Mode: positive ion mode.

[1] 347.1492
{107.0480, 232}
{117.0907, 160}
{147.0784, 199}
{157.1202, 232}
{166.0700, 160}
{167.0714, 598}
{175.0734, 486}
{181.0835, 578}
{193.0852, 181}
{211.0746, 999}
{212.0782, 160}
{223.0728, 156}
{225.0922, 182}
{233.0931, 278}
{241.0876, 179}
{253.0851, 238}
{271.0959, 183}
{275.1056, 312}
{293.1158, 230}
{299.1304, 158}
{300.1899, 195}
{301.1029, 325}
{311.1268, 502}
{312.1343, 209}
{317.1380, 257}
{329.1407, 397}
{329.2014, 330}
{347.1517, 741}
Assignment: Main product ions: 329.1407 C19H21O5+, 311.1268 C19H19O4+, 211.0746 C14H11O2+, 167.0714 C9H11O3+. Ion C19H23O6+, likely [M+H]+ of C19H22O6; structure open. RT 156 s.

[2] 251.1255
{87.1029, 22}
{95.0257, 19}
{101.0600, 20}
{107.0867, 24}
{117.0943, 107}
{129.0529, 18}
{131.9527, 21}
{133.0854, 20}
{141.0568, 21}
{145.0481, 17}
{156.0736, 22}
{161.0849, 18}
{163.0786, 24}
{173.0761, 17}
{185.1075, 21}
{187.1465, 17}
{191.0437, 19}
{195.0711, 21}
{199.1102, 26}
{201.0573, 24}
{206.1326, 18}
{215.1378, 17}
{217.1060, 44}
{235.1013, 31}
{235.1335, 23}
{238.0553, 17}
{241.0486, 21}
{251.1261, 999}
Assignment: Best ion formula, uncertain: C12H20NaO4+. This scan alone may not settle the call. RT 135 s.

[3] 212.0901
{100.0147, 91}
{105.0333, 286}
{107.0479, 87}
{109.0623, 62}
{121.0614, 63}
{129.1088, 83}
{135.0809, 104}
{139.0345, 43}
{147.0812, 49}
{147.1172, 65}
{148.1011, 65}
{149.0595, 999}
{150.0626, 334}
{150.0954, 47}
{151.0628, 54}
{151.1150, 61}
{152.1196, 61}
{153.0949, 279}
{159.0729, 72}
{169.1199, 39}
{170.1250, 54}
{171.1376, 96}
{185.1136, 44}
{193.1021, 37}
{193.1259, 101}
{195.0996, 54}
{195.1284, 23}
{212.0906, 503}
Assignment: Best ion formula, uncertain: C10H14NO4+. This scan alone may not settle the call. RT 123 s.

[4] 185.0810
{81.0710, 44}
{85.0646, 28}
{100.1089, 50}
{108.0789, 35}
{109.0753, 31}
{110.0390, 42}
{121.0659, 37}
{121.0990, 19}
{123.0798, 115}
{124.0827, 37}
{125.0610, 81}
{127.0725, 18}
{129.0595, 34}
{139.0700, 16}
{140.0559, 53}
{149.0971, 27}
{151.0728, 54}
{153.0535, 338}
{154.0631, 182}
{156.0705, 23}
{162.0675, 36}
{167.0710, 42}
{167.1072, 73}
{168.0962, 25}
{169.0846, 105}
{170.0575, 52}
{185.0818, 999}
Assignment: Likely 3,4,5-Trimethoxyphenol, COc1cc(O)cc(OC)c1OC or a close isomer (C9H12O4, [M+H]+). Likely class: Phenols. RT 138 s.
Structure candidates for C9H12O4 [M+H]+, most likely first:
- 22% 3,4,5-Trimethoxyphenol, COc1cc(O)cc(OC)c1OC
- 6% 2,4,5-trimethoxyphenol, COc1cc(OC)c(OC)cc1O
- 4% 2,3,5-trimethoxyphenol, COc1cc(O)c(OC)c(OC)c1
- 68% other

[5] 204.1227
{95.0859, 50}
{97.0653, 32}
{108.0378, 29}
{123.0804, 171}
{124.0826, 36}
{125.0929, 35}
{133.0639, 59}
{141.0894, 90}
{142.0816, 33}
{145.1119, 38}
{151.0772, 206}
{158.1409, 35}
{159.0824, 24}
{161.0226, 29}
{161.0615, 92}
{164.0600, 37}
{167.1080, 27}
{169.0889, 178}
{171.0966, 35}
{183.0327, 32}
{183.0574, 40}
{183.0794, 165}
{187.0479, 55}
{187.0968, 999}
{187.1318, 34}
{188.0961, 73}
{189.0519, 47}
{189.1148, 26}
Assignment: Ion C9H18NO4+, likely [M+NH4]+ of C9H14O4; structure open. This scan alone may not settle the call. RT 137 s.

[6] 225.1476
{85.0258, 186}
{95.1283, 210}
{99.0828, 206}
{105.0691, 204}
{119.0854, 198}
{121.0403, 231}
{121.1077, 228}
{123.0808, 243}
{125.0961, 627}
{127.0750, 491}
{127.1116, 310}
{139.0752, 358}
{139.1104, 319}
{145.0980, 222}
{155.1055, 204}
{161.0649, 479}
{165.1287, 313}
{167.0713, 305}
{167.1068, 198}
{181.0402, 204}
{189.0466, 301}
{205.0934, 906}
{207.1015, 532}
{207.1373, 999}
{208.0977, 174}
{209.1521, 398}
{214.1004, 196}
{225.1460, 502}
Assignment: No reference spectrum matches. No confident formula. Losses from the precursor: H2O to 207.1373. Small ions: 119.0854 C9H11+. RT 157 s.

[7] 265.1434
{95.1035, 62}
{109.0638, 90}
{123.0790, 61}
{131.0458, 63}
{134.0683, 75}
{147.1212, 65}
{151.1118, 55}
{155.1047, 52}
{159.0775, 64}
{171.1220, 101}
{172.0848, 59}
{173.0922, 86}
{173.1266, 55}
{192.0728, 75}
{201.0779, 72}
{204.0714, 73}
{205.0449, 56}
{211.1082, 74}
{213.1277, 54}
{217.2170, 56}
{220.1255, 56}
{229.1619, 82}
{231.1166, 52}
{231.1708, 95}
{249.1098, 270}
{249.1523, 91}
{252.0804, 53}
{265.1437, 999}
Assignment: Best ion formula, uncertain: C15H21O4+. RT 153 s.

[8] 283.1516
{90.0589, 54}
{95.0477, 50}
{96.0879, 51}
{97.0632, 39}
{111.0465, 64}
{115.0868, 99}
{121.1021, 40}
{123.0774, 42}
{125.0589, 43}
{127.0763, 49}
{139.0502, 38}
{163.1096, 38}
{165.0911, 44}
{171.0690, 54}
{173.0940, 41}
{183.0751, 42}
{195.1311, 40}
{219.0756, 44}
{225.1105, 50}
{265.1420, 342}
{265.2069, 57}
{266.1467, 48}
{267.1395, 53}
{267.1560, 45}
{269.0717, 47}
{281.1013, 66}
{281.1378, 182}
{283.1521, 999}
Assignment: Best ion formula, uncertain: C15H23O5+. This scan alone may not settle the call. RT 154 s.

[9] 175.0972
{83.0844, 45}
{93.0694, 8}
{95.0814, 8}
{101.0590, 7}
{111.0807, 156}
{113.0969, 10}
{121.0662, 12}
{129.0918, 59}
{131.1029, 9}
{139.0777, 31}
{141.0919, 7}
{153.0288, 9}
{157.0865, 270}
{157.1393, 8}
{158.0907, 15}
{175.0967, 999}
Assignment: Peaks explained: 157.0865 C8H13O3+, 129.0918 C7H13O2+, 111.0807 C7H11O+, 83.0844 C6H11+. [M+H]+ of C8H14O4, probably Suberic acid, O=C(O)CCCCCCC(=O)O. Likely class: Fatty Acyls. RT 163 s.
Structure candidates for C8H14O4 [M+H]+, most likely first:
- 78% Suberic acid, O=C(O)CCCCCCC(=O)O
- 22% other

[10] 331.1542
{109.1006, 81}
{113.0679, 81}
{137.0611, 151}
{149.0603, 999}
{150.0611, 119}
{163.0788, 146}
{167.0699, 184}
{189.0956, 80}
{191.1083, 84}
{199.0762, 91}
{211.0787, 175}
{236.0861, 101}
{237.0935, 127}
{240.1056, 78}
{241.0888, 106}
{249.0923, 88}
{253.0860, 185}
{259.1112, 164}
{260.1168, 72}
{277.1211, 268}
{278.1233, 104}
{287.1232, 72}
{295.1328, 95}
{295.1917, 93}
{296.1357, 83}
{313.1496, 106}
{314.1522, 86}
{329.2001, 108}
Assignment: Ion C19H23O5+, likely [M+H]+ of C19H22O5; structure open. RT 168 s.

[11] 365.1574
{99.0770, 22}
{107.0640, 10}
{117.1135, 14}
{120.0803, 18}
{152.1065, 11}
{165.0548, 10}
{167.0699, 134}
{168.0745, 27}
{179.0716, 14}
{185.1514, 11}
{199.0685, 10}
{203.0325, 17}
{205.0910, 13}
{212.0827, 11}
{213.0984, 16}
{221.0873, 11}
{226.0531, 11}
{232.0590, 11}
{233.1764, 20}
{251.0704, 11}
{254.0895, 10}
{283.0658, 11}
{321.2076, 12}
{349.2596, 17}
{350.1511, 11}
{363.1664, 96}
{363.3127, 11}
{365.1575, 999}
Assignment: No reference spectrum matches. No confident formula. Small ions: 117.1135 C4H13N4+. RT 140 s.

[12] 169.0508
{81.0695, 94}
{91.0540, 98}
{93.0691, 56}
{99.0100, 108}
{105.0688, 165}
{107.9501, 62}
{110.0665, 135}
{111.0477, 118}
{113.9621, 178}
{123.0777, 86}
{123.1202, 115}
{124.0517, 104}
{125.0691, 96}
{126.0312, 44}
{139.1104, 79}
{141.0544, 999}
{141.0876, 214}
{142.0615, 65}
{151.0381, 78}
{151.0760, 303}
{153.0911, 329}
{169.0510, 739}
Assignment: Ion formula C8H9O4+; adduct and structure open. This scan alone may not settle the call. RT 127 s.

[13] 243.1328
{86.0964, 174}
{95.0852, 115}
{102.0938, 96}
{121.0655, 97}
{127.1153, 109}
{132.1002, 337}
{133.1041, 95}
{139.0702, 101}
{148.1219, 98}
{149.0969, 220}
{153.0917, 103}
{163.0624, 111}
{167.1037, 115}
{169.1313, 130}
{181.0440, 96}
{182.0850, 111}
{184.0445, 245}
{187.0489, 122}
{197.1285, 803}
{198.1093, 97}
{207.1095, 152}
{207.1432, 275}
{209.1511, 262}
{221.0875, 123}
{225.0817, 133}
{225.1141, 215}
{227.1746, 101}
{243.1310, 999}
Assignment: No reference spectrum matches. No confident formula. Losses from the precursor: CH2O2 to 197.1285. Small ions: 121.0655 C8H9O+, 95.0852 C7H11+, 86.0964 C5H12N+. Commonly read as 86.0964 (leucine or isoleucine immonium), though other structures fit. RT 129 s.

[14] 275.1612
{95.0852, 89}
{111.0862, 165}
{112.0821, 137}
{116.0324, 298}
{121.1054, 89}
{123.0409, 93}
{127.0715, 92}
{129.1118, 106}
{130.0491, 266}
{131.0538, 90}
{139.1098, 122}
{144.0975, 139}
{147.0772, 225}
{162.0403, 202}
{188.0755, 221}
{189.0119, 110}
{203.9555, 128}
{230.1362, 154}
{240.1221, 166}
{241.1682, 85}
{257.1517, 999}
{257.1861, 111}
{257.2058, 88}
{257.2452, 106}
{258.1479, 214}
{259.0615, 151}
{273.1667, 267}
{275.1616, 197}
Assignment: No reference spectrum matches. Candidate ion formulas, none certain: C12H23N2O5+ (32% of fragment height). The first would be C12H22N2O5 as [M+H]+. Losses from the precursor: H2O to 257.1517. Small ions: 95.0852 C7H11+. RT 120 s.

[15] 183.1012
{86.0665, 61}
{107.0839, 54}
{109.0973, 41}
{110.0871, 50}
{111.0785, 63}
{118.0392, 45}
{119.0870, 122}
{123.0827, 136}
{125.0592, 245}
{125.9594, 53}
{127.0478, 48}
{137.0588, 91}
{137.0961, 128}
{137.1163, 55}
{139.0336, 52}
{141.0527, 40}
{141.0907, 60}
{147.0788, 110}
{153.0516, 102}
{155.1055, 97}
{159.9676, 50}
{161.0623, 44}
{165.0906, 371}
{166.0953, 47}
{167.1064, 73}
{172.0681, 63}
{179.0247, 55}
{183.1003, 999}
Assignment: Ion C10H15O3+, likely [M+H]+ of C10H14O3; structure open. RT 126 s.

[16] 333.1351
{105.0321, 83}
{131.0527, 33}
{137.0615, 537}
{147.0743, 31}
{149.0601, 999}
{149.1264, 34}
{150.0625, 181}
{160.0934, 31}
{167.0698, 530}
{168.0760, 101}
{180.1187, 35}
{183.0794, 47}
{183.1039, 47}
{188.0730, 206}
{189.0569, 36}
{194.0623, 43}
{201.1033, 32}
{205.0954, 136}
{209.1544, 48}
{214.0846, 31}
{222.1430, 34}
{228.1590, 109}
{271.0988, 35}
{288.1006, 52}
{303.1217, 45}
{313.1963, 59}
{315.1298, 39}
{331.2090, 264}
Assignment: Best ion formula, uncertain: C18H21O6+. This scan alone may not settle the call. RT 138 s.

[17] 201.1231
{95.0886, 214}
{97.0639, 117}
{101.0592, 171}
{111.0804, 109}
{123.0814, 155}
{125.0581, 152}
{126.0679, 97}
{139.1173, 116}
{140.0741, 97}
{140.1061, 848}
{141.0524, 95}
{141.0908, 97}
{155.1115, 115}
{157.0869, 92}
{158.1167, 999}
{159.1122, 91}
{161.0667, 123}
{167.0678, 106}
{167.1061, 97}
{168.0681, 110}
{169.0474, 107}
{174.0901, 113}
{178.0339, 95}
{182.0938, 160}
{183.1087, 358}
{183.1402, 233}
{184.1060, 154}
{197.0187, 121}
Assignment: Ion C9H17N2O3+, likely [M+H]+ of C9H16N2O3; structure open. RT 132 s.
Structure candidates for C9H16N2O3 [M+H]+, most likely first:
- 5% 4-[(carbamoylamino)methyl]cyclohexane-1-carboxylic acid, NC(=O)NCC1CCC(C(=O)O)CC1
- 5% 2-[(carbamoylamino)methylidene]heptanoic acid, CCCCCC(=CNC(N)=O)C(=O)O
- 90% other

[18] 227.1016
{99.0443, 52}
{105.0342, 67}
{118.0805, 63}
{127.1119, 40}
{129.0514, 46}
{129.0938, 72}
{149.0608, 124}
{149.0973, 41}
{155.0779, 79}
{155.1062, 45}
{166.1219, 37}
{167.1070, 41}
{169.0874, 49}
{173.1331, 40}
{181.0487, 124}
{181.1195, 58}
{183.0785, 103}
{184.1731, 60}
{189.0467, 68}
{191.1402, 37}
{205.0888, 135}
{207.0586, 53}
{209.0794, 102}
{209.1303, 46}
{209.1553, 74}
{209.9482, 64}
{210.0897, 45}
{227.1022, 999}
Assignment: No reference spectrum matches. No confident formula. RT 149 s.

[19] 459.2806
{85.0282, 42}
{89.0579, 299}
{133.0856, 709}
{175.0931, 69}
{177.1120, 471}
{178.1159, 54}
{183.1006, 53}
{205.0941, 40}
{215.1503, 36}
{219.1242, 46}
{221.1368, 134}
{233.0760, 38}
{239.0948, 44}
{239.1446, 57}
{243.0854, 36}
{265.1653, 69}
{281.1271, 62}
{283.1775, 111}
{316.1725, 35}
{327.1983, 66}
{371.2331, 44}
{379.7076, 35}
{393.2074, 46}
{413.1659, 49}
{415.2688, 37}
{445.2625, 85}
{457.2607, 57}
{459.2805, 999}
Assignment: Main product ions: 283.1775 C12H27O7+, 221.1368 C10H21O5+, 177.1120 C8H17O4+, 133.0856 C6H13O3+. [M+H]+ of C20H42O11, probably decaethylene glycol, OCCOCCOCCOCCOCCOCCOCCOCCOCCOCCO. Likely class: Organooxygen compounds. RT 147 s.
Structure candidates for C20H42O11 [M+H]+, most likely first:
- 90% decaethylene glycol, OCCOCCOCCOCCOCCOCCOCCOCCOCCOCCO
- 10% other

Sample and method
Source given for the study: Homo sapiens
Instrument: maXis
Preparation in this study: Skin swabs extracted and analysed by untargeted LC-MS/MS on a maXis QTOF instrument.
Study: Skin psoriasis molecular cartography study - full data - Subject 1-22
